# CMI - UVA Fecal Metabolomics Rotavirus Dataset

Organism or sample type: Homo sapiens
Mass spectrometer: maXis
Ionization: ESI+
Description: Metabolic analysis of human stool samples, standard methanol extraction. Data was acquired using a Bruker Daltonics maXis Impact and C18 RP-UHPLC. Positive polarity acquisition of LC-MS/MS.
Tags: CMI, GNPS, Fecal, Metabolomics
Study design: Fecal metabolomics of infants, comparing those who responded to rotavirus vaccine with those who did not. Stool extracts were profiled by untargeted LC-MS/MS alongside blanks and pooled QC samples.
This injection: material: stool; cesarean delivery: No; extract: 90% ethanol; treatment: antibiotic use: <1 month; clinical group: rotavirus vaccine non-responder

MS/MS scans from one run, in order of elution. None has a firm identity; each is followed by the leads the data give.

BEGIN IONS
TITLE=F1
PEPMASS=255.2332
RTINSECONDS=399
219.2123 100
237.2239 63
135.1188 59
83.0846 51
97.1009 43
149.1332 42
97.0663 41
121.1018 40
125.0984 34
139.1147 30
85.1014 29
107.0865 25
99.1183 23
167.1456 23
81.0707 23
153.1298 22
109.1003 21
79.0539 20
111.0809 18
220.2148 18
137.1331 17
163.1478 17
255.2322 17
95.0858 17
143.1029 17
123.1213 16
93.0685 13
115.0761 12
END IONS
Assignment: Composition C16H31O2+; not identified further. A better scan would help confirm this.

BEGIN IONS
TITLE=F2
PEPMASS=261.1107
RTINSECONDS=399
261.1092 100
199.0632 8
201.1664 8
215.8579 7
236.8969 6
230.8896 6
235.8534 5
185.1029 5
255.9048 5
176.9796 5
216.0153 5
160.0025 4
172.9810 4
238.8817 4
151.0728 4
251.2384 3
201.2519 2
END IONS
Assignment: Ion formula probably C13H18NaO4+. A better scan would help confirm this.

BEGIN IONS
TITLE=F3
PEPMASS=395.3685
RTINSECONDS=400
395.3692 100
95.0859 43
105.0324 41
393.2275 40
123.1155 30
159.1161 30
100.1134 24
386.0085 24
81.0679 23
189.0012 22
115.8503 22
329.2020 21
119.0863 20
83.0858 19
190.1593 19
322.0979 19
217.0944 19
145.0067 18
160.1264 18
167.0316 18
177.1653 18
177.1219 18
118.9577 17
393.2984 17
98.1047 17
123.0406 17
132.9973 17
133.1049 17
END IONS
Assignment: Composition C29H47+; not identified further. A better scan would help confirm this. Much of the strong signal is not assigned to this ion.

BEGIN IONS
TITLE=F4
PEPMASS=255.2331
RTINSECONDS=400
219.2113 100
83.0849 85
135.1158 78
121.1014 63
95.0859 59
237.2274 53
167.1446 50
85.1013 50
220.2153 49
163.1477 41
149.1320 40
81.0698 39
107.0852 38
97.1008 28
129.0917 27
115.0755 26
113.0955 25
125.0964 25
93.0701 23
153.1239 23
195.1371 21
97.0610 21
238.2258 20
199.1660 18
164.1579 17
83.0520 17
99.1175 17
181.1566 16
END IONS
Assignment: Composition C16H31O2+; not identified further.

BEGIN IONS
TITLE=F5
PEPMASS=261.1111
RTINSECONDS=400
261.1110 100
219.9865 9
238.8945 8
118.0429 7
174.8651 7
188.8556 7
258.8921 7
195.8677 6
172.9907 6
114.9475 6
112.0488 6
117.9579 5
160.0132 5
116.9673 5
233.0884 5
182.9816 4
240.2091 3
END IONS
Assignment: Ion formula probably C13H18NaO4+. A better scan would help confirm this.

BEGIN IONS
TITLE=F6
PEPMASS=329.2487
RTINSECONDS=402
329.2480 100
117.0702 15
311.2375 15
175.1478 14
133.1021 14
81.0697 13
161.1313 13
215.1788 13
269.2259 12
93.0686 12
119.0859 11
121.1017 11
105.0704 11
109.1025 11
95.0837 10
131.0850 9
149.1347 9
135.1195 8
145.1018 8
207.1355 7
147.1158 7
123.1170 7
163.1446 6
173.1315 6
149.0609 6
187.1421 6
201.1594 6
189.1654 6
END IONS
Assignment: Composition C22H33O2+; not identified further.

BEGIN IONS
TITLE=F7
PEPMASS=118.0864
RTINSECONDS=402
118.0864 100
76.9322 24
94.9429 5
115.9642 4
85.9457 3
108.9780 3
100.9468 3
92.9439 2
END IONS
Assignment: Ion formula probably C5H12NO2+.

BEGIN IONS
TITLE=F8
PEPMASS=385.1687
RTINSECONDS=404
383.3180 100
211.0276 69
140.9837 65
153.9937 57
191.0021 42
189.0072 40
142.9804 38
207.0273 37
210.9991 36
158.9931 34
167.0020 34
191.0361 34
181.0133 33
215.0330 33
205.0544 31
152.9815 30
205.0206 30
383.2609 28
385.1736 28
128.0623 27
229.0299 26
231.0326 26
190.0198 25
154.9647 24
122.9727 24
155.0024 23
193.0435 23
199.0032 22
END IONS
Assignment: No formula scored well. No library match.

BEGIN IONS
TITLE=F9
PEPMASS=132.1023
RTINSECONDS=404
86.0968 100 C5H12N+ (loss of CH2O2)
132.1037 67 C6H14NO2+ (precursor)
115.9626 19
97.0100 12
116.9734 9
106.0133 8
90.0535 8
126.9716 8
97.9991 7
91.9042 6
99.0043 6
79.9956 6
114.9574 5
END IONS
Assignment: [M+H]+ of C6H13NO2; a weak lead is Leucine, CC(C)CC(N)C(=O)O or something close to it. Likely class: Carboxylic acids and derivatives. Confidence 0.50.
Chance of each structure for C6H13NO2 [M+H]+: Leucine, CC(C)CC(N)C(=O)O 50%; Isoleucine, CCC(C)C(N)C(=O)O 7%; none of these 43%

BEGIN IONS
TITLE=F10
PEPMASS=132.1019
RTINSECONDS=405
86.0963 100 C5H12N+ (loss of CH2O2)
132.1022 35 C6H14NO2+ (precursor)
115.9706 8
106.0135 7
87.0974 6
129.0361 5
88.0007 4
109.0217 4
86.0739 4
89.0006 4
114.9664 4
120.0263 4
END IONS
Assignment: Ion C6H14NO2+, likely [M+H]+ of C6H13NO2; structure open. Likely class: Carboxylic acids and derivatives. A better scan would help confirm this. Confidence 0.93.
Chance of each structure for C6H13NO2 [M+H]+: Leucine, CC(C)CC(N)C(=O)O 47%; Isoleucine, CCC(C)C(N)C(=O)O 6%; none of these 47%

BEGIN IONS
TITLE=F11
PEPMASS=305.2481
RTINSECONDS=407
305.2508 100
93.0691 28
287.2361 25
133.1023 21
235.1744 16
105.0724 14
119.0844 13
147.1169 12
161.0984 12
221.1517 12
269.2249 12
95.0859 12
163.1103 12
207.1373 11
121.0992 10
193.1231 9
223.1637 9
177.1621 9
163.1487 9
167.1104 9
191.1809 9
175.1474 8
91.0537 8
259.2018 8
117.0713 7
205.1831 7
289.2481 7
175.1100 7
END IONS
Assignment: Small ions: 163.1487 C12H19+, 147.1169 C11H15+, 95.0859 C7H11+. No formula scored well. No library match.

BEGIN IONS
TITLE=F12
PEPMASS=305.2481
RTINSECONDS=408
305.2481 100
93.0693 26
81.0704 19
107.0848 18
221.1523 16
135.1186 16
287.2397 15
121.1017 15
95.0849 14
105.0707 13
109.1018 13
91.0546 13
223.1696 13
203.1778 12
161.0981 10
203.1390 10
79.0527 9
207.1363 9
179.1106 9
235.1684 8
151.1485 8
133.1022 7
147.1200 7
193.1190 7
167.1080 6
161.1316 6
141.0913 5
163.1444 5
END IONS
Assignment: Composition C20H33O2+; not identified further.

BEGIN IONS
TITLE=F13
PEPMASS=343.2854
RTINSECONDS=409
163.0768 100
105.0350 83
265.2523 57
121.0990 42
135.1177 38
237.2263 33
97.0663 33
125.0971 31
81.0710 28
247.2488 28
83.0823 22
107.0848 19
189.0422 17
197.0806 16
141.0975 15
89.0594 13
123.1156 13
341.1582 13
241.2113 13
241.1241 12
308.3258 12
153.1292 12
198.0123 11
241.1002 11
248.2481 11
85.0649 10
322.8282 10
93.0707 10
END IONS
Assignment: Ion formula probably C20H39O4+. Much of the strong signal is not assigned to this ion.

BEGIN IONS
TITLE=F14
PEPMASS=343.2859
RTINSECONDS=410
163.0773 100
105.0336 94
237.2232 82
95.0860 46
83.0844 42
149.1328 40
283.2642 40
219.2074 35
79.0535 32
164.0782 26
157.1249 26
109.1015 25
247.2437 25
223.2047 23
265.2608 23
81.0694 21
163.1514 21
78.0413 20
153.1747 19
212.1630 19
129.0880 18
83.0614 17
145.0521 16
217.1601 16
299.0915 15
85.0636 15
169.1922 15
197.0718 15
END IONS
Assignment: Ion formula probably C20H39O4+. Much of the strong signal is not assigned to this ion.

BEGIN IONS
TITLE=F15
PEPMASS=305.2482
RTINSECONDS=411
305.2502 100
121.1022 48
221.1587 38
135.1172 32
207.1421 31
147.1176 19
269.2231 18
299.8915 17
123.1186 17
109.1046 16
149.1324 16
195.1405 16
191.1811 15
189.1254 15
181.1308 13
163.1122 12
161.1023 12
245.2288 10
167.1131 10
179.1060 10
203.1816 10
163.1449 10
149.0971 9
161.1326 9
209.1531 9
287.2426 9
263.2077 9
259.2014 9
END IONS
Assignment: Small ions: 163.1122 C11H15O+, 161.1326 C12H17+, 149.1324 C11H17+, 149.0971 C10H13O+, 147.1176 C11H15+, 135.1172 C10H15+. No formula scored well. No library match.
